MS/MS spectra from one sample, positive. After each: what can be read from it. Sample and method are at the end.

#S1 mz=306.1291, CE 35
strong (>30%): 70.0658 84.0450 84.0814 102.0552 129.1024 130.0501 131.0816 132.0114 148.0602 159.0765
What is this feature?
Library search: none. Formula: undetermined. Small ions: 159.0765 C6H11N2O3+, 131.0816 C5H11N2O2+, 130.0501 C5H8NO3+, 129.1024 C6H13N2O+, 102.0552 C4H8NO2+, 84.0814 C5H10N+, 84.0450 C4H6NO+, 70.0658 C4H8N+. Possible markers: 84.0814 (lysine or pipecolate immonium), 84.0450 (glutamate or glutamine fragment), 70.0658 (proline immonium). It comes off at 592 s.

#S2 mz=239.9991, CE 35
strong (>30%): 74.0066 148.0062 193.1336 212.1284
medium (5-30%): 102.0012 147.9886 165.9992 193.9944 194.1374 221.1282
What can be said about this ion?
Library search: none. Formula: undetermined. Neutral losses: CH2O2 to 193.9944, C2H2O3 to 165.9992. It comes off at 595 s.

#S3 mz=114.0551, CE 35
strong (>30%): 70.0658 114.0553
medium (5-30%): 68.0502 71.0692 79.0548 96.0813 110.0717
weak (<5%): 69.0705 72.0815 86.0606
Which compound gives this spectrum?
Ion C5H8NO2+, likely [M+H]+ of C5H7NO2; structure open. A better scan would help confirm this. The spectrum may be mixed. It comes off at 606 s.
Peaks:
  114.0553 = C5H8NO2+ precursor
  86.0606 = C4H8NO+ (CO lost)
  70.0658 = C4H8N+ (CO2 lost)
  68.0502 = C4H6N+ (CH2O2 lost)
Possible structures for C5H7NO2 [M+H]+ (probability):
  3,4-Dihydro-2H-pyrrole-5-carboxylic acid, O=C(O)C1=NCCC1, p=39%
  none of these, p=61%

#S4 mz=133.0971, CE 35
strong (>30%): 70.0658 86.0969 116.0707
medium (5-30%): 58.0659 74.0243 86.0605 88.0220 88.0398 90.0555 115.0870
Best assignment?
Tentatively Proline, O=C(O)C1CCCN1 (C5H9NO2, [M+NH4]+). Another ion of the same compound would help confirm this. It comes off at 606 s.
Peaks:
  116.0707 = C5H10NO2+ (NH3 lost)
  115.0870 = C5H11N2O+ (H2O lost)
  90.0555 = C3H8NO2+ (C2H5N lost)
  88.0398 = C3H6NO2+ (C2H7N lost)
  86.0605 = C4H8NO+ (CH5NO lost)
  74.0243 = C2H4NO2+ (C3H9N lost)
  70.0658 = C4H8N+ (CH5NO2 lost)
  58.0659 = C3H8N+ (C2H5NO2 lost)

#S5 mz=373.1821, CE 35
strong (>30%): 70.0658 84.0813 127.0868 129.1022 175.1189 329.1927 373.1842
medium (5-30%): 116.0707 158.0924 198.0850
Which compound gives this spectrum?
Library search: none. Formula: undetermined. Neutral losses: CO2 to 329.1927. Small ions: 158.0924 C6H12N3O2+, 129.1022 C6H13N2O+, 127.0868 C6H11N2O+, 116.0707 C5H10NO2+, 84.0813 C5H10N+, 70.0658 C4H8N+. Possible markers: 84.0813 (lysine or pipecolate immonium), 70.0658 (proline immonium). It comes off at 608 s.

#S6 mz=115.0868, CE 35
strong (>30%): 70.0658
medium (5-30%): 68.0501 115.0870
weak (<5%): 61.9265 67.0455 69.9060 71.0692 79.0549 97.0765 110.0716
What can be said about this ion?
Ion C5H11N2O+, likely [M+H]+ of C5H10N2O; structure open. A better scan would help confirm this. It comes off at 610 s.
Peaks:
  115.0870 = C5H11N2O+ precursor
  97.0765 = C5H9N2+ (H2O lost)
  70.0658 = C4H8N+ (CH3NO lost)
  68.0501 = C4H6N+ (CH5NO lost)
Possible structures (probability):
  3-aminopiperidin-2-one, NC1CCCNC1=O as [M+H]+, p=21%
  Ornithine, NCCCC(N)C(=O)O as [M+H-H2O]+, p=16%
  prolinamide, NC(=O)C1CCCN1 as [M+H]+, p=10%
  none of these, p=53%

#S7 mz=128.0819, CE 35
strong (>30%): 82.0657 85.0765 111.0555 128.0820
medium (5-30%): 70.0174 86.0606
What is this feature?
Ion formula C5H10N3O+; adduct and structure open. It comes off at 617 s.
Peaks:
  128.0820 = C5H10N3O+ precursor
  111.0555 = C5H7N2O+ (NH3 lost)
  86.0606 = C4H8NO+ (CH2N2 lost)
  85.0765 = C4H9N2+ (HNCO lost)

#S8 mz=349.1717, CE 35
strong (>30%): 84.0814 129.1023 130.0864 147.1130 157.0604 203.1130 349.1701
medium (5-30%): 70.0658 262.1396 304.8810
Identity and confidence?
Tentatively aspartylseryllysine, NCCCCC(NC(=O)C(CO)NC(=O)C(N)CC(=O)O)C(=O)O or a related isomer (C13H24N4O7, [M+H]+). It comes off at 625 s.
Peaks:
  349.1701 = C13H25N4O7+ precursor
  262.1396 = C10H20N3O5+ (C3H5NO2 lost)
  157.0604 = C6H9N2O3+
  147.1130 = C6H15N2O2+
  130.0864 = C6H12NO2+
  129.1023 = C6H13N2O+
  84.0814 = C5H10N+
  70.0658 = C4H8N+
Possible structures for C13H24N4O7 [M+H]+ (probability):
  Ser-Asp-Lys, NCCCCC(NC(=O)C(CC(=O)O)NC(=O)C(N)CO)C(=O)O, p=30%
  aspartylseryllysine, NCCCCC(NC(=O)C(CO)NC(=O)C(N)CC(=O)O)C(=O)O, p=5%
  none of these, p=65%

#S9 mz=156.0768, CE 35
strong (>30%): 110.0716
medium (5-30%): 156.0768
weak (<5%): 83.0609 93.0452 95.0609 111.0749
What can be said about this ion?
Likely histidine, NC(Cc1c[nH]cn1)C(=O)O or a close isomer (C6H9N3O2, [M+H]+). Likely class: Carboxylic acids and derivatives. It comes off at 628 s.
Peaks:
  156.0768 = C6H10N3O2+ precursor
  110.0716 = C5H8N3+ (CH2O2 lost)
  95.0609 = C5H7N2+ (CH3NO2 lost)
Possible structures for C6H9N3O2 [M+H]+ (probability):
  histidine, NC(Cc1c[nH]cn1)C(=O)O, p=45%
  none of these, p=55%

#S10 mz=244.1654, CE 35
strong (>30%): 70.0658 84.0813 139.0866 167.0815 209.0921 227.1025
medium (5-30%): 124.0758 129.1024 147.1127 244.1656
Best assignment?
Ion formula C11H22N3O3+; adduct and structure open. A better scan would help confirm this. The spectrum may be mixed. It comes off at 628 s.

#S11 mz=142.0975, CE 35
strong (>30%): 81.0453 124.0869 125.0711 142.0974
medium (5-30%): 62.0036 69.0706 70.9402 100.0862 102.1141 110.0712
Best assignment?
[M+H]+ of C6H11N3O, probably Histidinol, NC(CO)Cc1c[nH]cn1. Likely class: Organonitrogen compounds. It comes off at 638 s.
Peaks:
  142.0974 = C6H12N3O+ precursor
  125.0711 = C6H9N2O+ (NH3 lost)
  124.0869 = C6H10N3+ (H2O lost)
  110.0712 = C5H8N3+ (CH4O lost)
  100.0862 = C4H10N3+ (C2H2O lost)
  81.0453 = C4H5N2+ (piece *Cc1c[nH]cn1)
  69.0706 = C5H9+ (CH3N3O lost)
  62.0036 = C4N+ (C2H12N2O lost)
Possible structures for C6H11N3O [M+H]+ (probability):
  Histidinol, NC(CO)Cc1c[nH]cn1, p=81%
  none of these, p=19%

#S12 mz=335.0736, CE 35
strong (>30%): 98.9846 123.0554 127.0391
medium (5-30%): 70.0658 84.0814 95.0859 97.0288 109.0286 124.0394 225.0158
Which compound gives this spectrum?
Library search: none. Formula: undetermined. Small ions: 127.0391 C6H7O3+, 124.0394 C6H6NO2+, 123.0554 C6H7N2O+, 109.0286 C6H5O2+, 97.0288 C5H5O2+, 95.0859 C7H11+, 84.0814 C5H10N+, 70.0658 C4H8N+. Possible markers: 70.0658 (proline immonium). It comes off at 648 s.

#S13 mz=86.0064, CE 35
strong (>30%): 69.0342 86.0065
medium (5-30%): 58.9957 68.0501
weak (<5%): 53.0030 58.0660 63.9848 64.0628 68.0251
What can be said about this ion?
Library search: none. Formula: undetermined. The spectrum may be mixed. It comes off at 651 s.

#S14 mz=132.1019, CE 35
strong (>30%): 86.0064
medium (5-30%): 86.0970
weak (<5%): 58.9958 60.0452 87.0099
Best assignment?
Ion formula C6H14NO2+; adduct and structure open. May be an in-source fragment. Some main peaks are unassigned, so the spectrum may be mixed. The spectrum may be mixed. It comes off at 652 s.

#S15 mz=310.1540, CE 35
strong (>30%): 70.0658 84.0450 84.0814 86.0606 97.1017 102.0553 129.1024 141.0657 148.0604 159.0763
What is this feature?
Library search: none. Formula: undetermined. Small ions: 159.0763 C6H11N2O3+, 141.0657 C6H9N2O2+, 129.1024 C6H13N2O+, 102.0553 C4H8NO2+, 97.1017 C7H13+, 86.0606 C4H8NO+, 84.0814 C5H10N+, 84.0450 C4H6NO+, 70.0658 C4H8N+. Possible markers: 84.0814 (lysine or pipecolate immonium), 84.0450 (glutamate or glutamine fragment), 70.0658 (proline immonium). The spectrum may be mixed. It comes off at 655 s.

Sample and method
Source: Bacteroides fragilis
Instrument: Thermo Q-Exactive HF
Method: HILIC-HRMS
Strain: ATCC 25285
Time: 24 h
Treatment: 13C-labelled inulin tracer
Material: microbial cells
Sample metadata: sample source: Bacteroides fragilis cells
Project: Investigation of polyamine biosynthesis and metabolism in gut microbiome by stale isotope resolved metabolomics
